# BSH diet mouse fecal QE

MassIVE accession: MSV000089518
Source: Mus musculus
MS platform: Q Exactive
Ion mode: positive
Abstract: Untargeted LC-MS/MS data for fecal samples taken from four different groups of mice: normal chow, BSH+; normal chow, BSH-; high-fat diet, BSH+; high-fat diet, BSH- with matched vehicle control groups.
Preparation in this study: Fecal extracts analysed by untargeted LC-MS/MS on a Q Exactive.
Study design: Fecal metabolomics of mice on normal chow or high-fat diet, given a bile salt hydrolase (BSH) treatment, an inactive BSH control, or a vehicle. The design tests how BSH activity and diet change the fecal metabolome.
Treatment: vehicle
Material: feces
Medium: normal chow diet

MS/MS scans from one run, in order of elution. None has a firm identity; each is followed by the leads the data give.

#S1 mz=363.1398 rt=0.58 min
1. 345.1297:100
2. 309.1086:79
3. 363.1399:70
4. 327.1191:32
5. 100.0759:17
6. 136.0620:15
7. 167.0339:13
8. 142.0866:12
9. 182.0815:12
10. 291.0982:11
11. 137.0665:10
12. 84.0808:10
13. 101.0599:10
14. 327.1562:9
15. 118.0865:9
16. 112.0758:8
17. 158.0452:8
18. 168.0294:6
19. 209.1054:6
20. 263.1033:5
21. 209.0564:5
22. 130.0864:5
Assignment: C14H23N2O9+; most likely C14H22N2O9 as [M+H]+. No structure assigned.
Annotated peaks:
  m/z 363.1399 C14H23N2O9+ (precursor)
  m/z 345.1297 C14H21N2O8+
  m/z 327.1191 C14H19N2O7+
  m/z 309.1086 C14H17N2O6+
  m/z 291.0982 C14H15N2O5+
  m/z 263.1033 C13H15N2O4+
  m/z 182.0815 C9H12NO3+
  m/z 168.0294 C7H6NO4+
  m/z 167.0339 C8H7O4+
  m/z 158.0452 C6H8NO4+
  m/z 142.0866 C7H12NO2+
  m/z 130.0864 C6H12NO2+
  m/z 118.0865 C5H12NO2+
  m/z 112.0758 C6H10NO+
  m/z 101.0599 C5H9O2+
  m/z 100.0759 C5H10NO+
  m/z 84.0808 C5H10N+

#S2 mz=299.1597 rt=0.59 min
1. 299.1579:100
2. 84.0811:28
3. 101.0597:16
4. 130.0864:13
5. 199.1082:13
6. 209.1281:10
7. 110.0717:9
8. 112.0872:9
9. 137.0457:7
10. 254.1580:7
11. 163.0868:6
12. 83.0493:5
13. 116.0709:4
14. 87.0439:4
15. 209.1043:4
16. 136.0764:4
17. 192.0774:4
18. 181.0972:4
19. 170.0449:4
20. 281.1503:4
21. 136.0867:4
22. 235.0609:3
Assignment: Tentative formulas, best first: C14H23N2O5+ (score 0.34, explains 68%). Fragments with one fitting formula: 170.0449 C7H8NO4+, 137.0457 C5H5N4O+, 136.0867 C7H10N3+, 130.0864 C6H12NO2+, 116.0709 C5H10NO2+, 112.0872 C5H10N3+, 110.0717 C5H8N3+, 101.0597 C5H9O2+, 87.0439 C4H7O2+, 84.0811 C5H10N+, 83.0493 C5H7O+.

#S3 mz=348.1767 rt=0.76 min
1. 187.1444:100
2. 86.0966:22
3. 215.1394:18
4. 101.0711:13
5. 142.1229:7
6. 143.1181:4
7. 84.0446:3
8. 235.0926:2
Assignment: Tentatively Ile-Thr-Asp, CCC(C)C(N)C(=O)NC(C(=O)NC(CC(=O)O)C(=O)O)C(C)O or a related isomer (C14H25N3O7, [M+H]+). Likely class: Polypeptides.
Annotated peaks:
  m/z 215.1394 C10H19N2O3+
  m/z 187.1444 C9H19N2O2+
  m/z 143.1181 C7H15N2O+
  m/z 142.1229 C8H16NO+
  m/z 101.0711 C4H9N2O+
  m/z 86.0966 C5H12N+

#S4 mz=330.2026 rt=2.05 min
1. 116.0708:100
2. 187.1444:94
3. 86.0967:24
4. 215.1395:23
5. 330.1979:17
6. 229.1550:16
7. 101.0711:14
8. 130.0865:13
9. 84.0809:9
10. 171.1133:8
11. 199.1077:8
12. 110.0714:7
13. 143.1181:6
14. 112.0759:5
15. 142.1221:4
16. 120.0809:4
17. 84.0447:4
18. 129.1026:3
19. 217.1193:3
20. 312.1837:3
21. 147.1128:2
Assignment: C15H28N3O5+; most likely C15H27N3O5 as [M+H]+. No structure assigned. Likely class: Carboxylic acids and derivatives.
Possible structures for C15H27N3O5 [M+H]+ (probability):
  Thr-Ile-Pro, CCC(C)C(NC(=O)C(N)C(C)O)C(=O)N1CCCC1C(=O)O (0.17)
  Thr-Leu-Pro, CC(C)CC(NC(=O)C(N)C(C)O)C(=O)N1CCCC1C(=O)O (0.09)
  other (0.74)
Annotated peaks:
  m/z 229.1550 C11H21N2O3+
  m/z 215.1395 C10H19N2O3+
  m/z 199.1077 C9H15N2O3+
  m/z 187.1444 C9H19N2O2+
  m/z 171.1133 C8H15N2O2+
  m/z 143.1181 C7H15N2O+
  m/z 142.1221 C8H16NO+
  m/z 130.0865 C6H12NO2+
  m/z 120.0809 C8H10N+
  m/z 116.0708 C5H10NO2+
  m/z 112.0759 C6H10NO+
  m/z 110.0714 C5H8N3+
  m/z 101.0711 C4H9N2O+
  m/z 86.0967 C5H12N+
  m/z 84.0809 C5H10N+
  m/z 84.0447 C4H6NO+

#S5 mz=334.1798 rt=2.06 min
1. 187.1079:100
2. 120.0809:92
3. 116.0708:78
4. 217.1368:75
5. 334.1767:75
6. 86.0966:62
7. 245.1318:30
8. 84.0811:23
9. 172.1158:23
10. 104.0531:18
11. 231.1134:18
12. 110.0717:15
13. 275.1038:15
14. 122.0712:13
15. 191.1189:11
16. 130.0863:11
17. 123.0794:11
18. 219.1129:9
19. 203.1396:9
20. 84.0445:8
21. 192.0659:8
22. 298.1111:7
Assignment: Tentative formulas, best first: C14H28N3O4S+ (score 0.42, explains 86%). Fragments with one fitting formula: 130.0863 C6H12NO2+, 122.0712 C6H8N3+, 120.0809 C8H10N+, 116.0708 C5H10NO2+, 110.0717 C5H8N3+, 86.0966 C5H12N+, 84.0811 C5H10N+, 84.0445 C4H6NO+.

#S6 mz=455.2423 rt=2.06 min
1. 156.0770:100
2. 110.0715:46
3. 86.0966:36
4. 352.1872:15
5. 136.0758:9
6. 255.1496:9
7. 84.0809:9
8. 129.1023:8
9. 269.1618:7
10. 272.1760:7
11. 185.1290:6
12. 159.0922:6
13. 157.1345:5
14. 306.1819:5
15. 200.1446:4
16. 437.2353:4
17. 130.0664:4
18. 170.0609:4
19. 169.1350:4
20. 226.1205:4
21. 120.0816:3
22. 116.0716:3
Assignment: Tentative formulas, best first: C22H36ClN4O4+ (score 0.09, explains 84%). Fragments with one fitting formula: 159.0922 C10H11N2+, 156.0770 C6H10N3O2+, 136.0758 C8H10NO+, 129.1023 C6H13N2O+, 110.0715 C5H8N3+, 86.0966 C5H12N+, 84.0809 C5H10N+.

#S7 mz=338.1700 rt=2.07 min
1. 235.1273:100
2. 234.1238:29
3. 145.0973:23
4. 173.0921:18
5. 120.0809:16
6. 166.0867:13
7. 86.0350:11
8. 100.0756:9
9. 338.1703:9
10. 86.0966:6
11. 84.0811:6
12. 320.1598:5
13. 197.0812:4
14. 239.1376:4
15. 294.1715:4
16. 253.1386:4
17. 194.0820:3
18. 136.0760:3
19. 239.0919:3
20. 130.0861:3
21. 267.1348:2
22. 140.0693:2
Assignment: Fragments with one fitting formula: 173.0921 C7H13N2O3+, 166.0867 C9H12NO2+, 145.0973 C6H13N2O2+, 120.0809 C8H10N+, 100.0756 C5H10NO+, 86.0966 C5H12N+, 84.0811 C5H10N+.

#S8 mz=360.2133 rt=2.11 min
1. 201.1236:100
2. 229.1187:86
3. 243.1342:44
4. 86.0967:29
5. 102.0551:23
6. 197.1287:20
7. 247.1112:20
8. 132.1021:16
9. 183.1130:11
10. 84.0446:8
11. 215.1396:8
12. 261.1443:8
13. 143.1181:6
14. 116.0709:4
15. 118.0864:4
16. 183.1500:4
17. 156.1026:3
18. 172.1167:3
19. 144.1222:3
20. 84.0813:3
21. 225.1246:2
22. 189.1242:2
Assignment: Tentatively Leu-Glu-Val, CC(C)CC(N)C(=O)NC(CCC(=O)O)C(=O)NC(C(=O)O)C(C)C or a related isomer (C16H29N3O6, [M+H]+).
Annotated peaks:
  m/z 261.1443 C11H21N2O5+
  m/z 243.1342 C11H19N2O4+
  m/z 229.1187 C10H17N2O4+
  m/z 215.1396 C10H19N2O3+
  m/z 201.1236 C9H17N2O3+
  m/z 197.1287 C10H17N2O2+
  m/z 183.1130 C9H15N2O2+
  m/z 143.1181 C7H15N2O+
  m/z 132.1021 C6H14NO2+
  m/z 118.0864 C5H12NO2+
  m/z 116.0709 C5H10NO2+
  m/z 102.0551 C4H8NO2+
  m/z 86.0967 C5H12N+
  m/z 84.0446 C4H6NO+

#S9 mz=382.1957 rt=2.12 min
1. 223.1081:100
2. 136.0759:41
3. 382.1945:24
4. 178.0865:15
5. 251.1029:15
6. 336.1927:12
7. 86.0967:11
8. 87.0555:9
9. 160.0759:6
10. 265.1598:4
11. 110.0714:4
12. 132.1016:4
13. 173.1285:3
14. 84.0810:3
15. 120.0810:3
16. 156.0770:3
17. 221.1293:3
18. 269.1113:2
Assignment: C16H29N3NaO6+; most likely C16H29N3O6 as [M+Na]+. No structure assigned. Another ion of the same compound would help confirm this.
Annotated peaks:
  m/z 382.1945 C16H29N3NaO6+ (precursor)
  m/z 223.1081 C11H15N2O3+
  m/z 178.0865 C10H12NO2+
  m/z 160.0759 C10H10NO+
  m/z 136.0759 C8H10NO+
  m/z 87.0555 C3H7N2O+
  m/z 86.0967 C5H12N+

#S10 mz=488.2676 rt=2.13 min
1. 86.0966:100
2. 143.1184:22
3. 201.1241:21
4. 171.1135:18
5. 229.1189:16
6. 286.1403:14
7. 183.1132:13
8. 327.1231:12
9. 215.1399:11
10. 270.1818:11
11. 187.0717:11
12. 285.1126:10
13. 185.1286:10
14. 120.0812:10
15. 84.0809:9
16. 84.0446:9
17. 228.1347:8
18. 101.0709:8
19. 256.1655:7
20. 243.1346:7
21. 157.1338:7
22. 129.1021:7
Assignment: Fragments with one fitting formula: 171.1135 C8H15N2O2+, 157.1338 C8H17N2O+, 143.1184 C7H15N2O+, 129.1021 C6H13N2O+, 120.0812 C8H10N+, 101.0709 C4H9N2O+, 86.0966 C5H12N+, 84.0809 C5H10N+, 84.0446 C4H6NO+.

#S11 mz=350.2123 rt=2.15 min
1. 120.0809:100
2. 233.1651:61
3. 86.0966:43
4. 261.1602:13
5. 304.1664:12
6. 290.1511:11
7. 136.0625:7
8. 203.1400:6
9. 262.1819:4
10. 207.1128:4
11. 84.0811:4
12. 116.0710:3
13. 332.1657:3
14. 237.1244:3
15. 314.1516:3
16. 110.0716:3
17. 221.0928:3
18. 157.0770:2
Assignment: Fragments with one fitting formula: 120.0809 C8H10N+, 86.0966 C5H12N+.

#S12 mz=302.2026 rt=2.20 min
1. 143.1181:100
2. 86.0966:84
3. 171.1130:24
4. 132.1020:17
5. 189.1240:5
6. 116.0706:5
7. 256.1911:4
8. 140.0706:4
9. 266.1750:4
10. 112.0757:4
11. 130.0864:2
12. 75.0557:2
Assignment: Fragments with one fitting formula: 143.1181 C7H15N2O+, 86.0966 C5H12N+.

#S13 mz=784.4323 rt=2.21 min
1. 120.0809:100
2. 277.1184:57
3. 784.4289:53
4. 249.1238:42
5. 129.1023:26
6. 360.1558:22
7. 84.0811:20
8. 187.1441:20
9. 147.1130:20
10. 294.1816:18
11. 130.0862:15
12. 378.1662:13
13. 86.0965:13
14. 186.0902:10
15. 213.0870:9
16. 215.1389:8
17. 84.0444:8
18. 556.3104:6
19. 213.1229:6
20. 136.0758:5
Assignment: Fragments with one fitting formula: 147.1130 C6H15N2O2+, 136.0758 C8H10NO+, 130.0862 C6H12NO2+, 129.1023 C6H13N2O+, 120.0809 C8H10N+, 86.0965 C5H12N+, 84.0811 C5H10N+, 84.0444 C4H6NO+.

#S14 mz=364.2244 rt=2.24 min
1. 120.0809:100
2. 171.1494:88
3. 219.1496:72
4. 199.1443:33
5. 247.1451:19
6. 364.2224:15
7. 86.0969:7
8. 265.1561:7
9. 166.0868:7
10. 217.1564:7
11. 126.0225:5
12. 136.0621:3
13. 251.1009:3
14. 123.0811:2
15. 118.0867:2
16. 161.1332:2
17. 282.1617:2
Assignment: Tentatively Val-Phe-Val, CC(C)C(N)C(=O)NC(Cc1ccccc1)C(=O)NC(C(=O)O)C(C)C or a related isomer (C19H29N3O4, [M+H]+).
Possible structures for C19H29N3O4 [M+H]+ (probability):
  Phe-Val-Val, CC(C)C(NC(=O)C(NC(=O)C(N)Cc1ccccc1)C(C)C)C(=O)O (0.23)
  Val-Phe-Val, CC(C)C(N)C(=O)NC(Cc1ccccc1)C(=O)NC(C(=O)O)C(C)C (0.07)
  other (0.70)
Annotated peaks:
  m/z 364.2224 C19H30N3O4+ (precursor)
  m/z 247.1451 C14H19N2O2+
  m/z 219.1496 C13H19N2O+
  m/z 199.1443 C10H19N2O2+
  m/z 171.1494 C9H19N2O+
  m/z 166.0868 C9H12NO2+
  m/z 120.0809 C8H10N+
  m/z 86.0969 C5H12N+

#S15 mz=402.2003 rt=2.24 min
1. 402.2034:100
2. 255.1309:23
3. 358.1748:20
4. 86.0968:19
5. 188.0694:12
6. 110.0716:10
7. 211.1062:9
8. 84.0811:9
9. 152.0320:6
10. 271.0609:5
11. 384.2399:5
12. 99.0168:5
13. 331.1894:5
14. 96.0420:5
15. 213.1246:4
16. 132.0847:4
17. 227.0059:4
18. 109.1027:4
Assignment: Fragments with one fitting formula: 110.0716 C5H8N3+, 86.0968 C5H12N+, 84.0811 C5H10N+.

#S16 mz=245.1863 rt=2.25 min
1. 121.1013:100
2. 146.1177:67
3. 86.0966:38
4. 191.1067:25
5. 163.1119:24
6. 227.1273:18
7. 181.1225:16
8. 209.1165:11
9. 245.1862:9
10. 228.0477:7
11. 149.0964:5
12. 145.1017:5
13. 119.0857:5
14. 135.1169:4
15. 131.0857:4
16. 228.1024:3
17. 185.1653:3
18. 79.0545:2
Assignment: C12H25N2O3+; most likely C12H24N2O3 as [M+H]+. No structure assigned. Likely class: Carboxylic acids and derivatives.
Annotated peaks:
  m/z 245.1862 C12H25N2O3+ (precursor)
  m/z 181.1225 C11H17O2+
  m/z 163.1119 C11H15O+
  m/z 149.0964 C10H13O+
  m/z 146.1177 C7H16NO2+
  m/z 145.1017 C11H13+
  m/z 135.1169 C10H15+
  m/z 131.0857 C10H11+
  m/z 121.1013 C9H13+
  m/z 119.0857 C9H11+
  m/z 86.0966 C5H12N+

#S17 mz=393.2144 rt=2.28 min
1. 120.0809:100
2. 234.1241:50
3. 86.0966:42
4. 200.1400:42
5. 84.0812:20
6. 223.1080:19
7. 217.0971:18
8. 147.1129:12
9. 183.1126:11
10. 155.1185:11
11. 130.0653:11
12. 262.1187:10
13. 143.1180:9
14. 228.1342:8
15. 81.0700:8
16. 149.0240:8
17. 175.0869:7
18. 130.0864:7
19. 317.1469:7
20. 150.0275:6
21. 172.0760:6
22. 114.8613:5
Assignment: Tentatively Asn-Ile-Phe, CCC(C)C(NC(=O)C(N)CC(N)=O)C(=O)NC(Cc1ccccc1)C(=O)O or a related isomer (C19H28N4O5, [M+H]+). Likely class: Polypeptides.
Annotated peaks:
  m/z 262.1187 C13H16N3O3+
  m/z 234.1241 C12H16N3O2+
  m/z 228.1342 C10H18N3O3+
  m/z 223.1080 C11H15N2O3+
  m/z 217.0971 C12H13N2O2+
  m/z 200.1400 C9H18N3O2+
  m/z 183.1126 C9H15N2O2+
  m/z 175.0869 C10H11N2O+
  m/z 172.0760 C11H10NO+
  m/z 155.1185 C8H15N2O+
  m/z 149.0240 C8H5O3+
  m/z 147.1129 C6H15N2O2+
  m/z 143.1180 C7H15N2O+
  m/z 130.0864 C6H12NO2+
  m/z 130.0653 C9H8N+
  m/z 120.0809 C8H10N+
  m/z 86.0966 C5H12N+
  m/z 84.0812 C5H10N+
  m/z 81.0700 C6H9+

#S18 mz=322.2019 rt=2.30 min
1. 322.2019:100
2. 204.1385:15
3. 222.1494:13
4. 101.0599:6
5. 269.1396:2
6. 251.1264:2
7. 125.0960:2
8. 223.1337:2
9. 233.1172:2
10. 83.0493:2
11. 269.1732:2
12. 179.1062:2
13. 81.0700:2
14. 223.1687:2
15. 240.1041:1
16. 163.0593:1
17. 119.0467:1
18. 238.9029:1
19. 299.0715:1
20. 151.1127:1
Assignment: Best ion formula, uncertain: C18H28NO4+. This scan alone may not settle the call.
Annotated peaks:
  m/z 322.2019 C18H28NO4+ (precursor)
  m/z 233.1172 C14H17O3+
  m/z 223.1687 C14H23O2+
  m/z 223.1337 C13H19O3+
  m/z 222.1494 C13H20NO2+
  m/z 204.1385 C13H18NO+
  m/z 179.1062 C11H15O2+
  m/z 151.1127 C10H15O+
  m/z 125.0960 C8H13O+
  m/z 101.0599 C5H9O2+
  m/z 83.0493 C5H7O+
  m/z 81.0700 C6H9+

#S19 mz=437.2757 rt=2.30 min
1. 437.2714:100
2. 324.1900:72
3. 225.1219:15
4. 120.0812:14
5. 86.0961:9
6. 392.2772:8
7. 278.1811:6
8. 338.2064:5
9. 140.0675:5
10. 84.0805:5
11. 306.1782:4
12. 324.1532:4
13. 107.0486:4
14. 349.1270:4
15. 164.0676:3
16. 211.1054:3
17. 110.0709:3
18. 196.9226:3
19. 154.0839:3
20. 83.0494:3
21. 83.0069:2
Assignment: Fragments with one fitting formula: 120.0812 C8H10N+, 86.0961 C5H12N+, 84.0805 C5H10N+.

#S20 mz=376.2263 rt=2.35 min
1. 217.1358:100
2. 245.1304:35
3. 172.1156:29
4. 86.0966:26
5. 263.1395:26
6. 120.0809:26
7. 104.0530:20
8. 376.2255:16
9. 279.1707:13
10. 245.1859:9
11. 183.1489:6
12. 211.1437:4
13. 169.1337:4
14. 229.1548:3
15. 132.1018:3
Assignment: The ion is C17H34N3O4S+. This scan alone may not settle the call.

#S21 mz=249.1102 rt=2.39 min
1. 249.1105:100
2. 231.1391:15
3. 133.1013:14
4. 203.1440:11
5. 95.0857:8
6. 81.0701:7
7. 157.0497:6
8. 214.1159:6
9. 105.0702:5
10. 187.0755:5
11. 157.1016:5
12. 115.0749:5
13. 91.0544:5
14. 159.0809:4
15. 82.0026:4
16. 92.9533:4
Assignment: The ion is C12H18NaO4+. Another ion of the same compound would help confirm this.
Annotated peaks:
  m/z 249.1105 C12H18NaO4+ (precursor)
  m/z 159.0809 C11H11O+
  m/z 157.1016 C12H13+
  m/z 157.0497 C7H9O4+
  m/z 133.1013 C10H13+
  m/z 115.0749 C6H11O2+
  m/z 105.0702 C8H9+
  m/z 95.0857 C7H11+
  m/z 91.0544 C7H7+
  m/z 81.0701 C6H9+

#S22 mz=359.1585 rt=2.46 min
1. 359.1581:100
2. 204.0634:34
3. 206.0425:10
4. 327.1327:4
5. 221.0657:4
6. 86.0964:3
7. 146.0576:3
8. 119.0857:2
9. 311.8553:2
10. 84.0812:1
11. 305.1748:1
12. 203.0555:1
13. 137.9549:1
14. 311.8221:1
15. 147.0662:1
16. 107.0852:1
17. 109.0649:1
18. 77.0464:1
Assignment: Best ion formula, uncertain: C17H24N2NaO5+.
Annotated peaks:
  m/z 359.1581 C17H24N2NaO5+ (precursor)
  m/z 327.1327 C16H20N2NaO4+
  m/z 221.0657 C9H12NNaO4+•
  m/z 206.0425 C8H9NNaO4+
  m/z 204.0634 C9H11NNaO3+
  m/z 146.0576 C7H9NNaO+
  m/z 119.0857 C9H11+
  m/z 86.0964 C5H12N+
  m/z 84.0812 C5H10N+
